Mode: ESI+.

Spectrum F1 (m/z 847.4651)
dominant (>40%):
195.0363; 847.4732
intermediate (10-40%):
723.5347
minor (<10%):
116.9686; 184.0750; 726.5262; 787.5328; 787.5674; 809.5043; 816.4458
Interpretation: Tentative composition C46H74KNaO8P+. Another ion of the same compound would help confirm this. (p = 0.70). Retention time: 5.5 min.

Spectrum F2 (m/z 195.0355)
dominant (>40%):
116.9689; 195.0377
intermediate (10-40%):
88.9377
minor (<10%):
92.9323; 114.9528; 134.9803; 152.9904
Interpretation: Likely inorganic or metal-containing ion. (p = 0.80). Retention time: 5.6 min.

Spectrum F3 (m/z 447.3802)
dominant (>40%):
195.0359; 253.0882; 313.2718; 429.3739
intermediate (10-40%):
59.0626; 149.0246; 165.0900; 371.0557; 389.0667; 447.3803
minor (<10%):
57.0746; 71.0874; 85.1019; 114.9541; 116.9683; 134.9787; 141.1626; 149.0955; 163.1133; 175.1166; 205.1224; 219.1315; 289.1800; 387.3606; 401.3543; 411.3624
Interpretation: Ion formula C29H51O3+; adduct and structure open. This scan alone may not settle the call. Retention time: 5.6 min.

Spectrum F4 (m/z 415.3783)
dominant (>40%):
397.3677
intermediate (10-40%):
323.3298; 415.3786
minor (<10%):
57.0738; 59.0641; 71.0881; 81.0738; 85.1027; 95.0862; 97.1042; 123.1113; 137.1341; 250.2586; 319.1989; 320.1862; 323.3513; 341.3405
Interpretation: A weak lead: MG 22:0, C25H50O4, [M+H]+. This scan alone may not settle the call. (p = 0.54). Retention time: 5.6 min.
Peak formulas, by exact mass: m/z 323.3298 C22H43O+ loss of C3H8O3; m/z 341.3405 C22H45O2+ loss of C3H6O2; m/z 397.3677 C25H49O3+ loss of H2O; m/z 415.3786 precursor

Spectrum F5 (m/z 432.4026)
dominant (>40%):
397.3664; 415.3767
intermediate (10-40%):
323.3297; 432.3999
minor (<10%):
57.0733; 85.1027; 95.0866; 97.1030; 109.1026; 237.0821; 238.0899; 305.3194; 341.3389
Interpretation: A weak lead: MG 22:0, C25H50O4, [M+NH4]+. (p = 0.66). Retention time: 5.7 min.
Peak formulas, by exact mass: m/z 305.3194 C22H41+; m/z 323.3297 C22H43O+; m/z 397.3664 C25H49O3+ loss of H2O + NH3; m/z 415.3767 C25H51O4+ loss of NH3

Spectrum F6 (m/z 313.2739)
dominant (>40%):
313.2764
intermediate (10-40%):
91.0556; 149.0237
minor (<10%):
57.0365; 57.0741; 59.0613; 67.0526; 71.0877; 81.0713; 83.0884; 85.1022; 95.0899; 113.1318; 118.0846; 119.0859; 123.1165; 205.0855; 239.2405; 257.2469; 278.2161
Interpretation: Low-mass fragments fit 113.1318 C8H17+, 59.0613 C2H7N2+. Retention time: 5.7 min.

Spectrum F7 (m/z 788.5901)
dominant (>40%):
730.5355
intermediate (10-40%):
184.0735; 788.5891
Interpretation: Tentative composition C42H83N3O8P+. (p = 0.58). Retention time: 5.7 min.
Peak formulas, by exact mass: m/z 184.0735 C5H15NO4P+; m/z 730.5355 C40H77NO8P+ loss of C2H6N2; m/z 788.5891 precursor
Structure candidates for C42H82N3O8P [M+H]+, most likely first: CCCCCCCCCCCCCCCC(=O)OCC(COP(=O)([O-])OCC[N+](C)(C)C)OC(=O)CCCCCCCCCCCCC1(CCCC)N=N1 (0.14); CCCCCCCCCCCCCCCCCC(=O)OCC(COP(=O)([O-])OCC[N+](C)(C)C)OC(=O)CCCCCCCCCCC1(CCCC)N=N1 (0.05); CCCCCCCCCCCCCCCCCC(=O)OCC(COP(=O)([O-])OCC[N+](C)(C)C)OC(=O)CCCCC1(CCCCCCCCCC)N=N1 (0.03); none of these (0.78)

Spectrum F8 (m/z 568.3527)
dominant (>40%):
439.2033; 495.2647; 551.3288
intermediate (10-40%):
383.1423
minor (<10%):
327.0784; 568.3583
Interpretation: C34H51NO4P+; most likely C34H47O4P as [M+NH4]+. No structure assigned. (p = 0.90). Retention time: 5.7 min.
Peak formulas, by exact mass: m/z 327.0784 C18H16O4P+; m/z 383.1423 C22H24O4P+; m/z 439.2033 C26H32O4P+; m/z 495.2647 C30H40O4P+ loss of C4H11N; m/z 551.3288 C34H48O4P+ loss of NH3; m/z 568.3583 precursor
Structure candidates for C34H47O4P [M+NH4]+, most likely first: bis(2,4-ditert-butylphenyl) phenyl phosphate, CC(C)(C)c1ccc(OP(=O)(Oc2ccccc2)Oc2ccc(C(C)(C)C)cc2C(C)(C)C)c(C(C)(C)C)c1 (0.22); CC(C)(C)c1ccc(OP(=O)(Oc2ccc(C(C)(C)C)cc2)Oc2ccc(C(C)(C)C)cc2C(C)(C)C)cc1 (in silico) (0.12); none of these (0.66)

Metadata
Organism: Homo sapiens
This injection: clinical group: bipolar disorder (type I); material: fasted plasma; method: positive mode QTOF
Project: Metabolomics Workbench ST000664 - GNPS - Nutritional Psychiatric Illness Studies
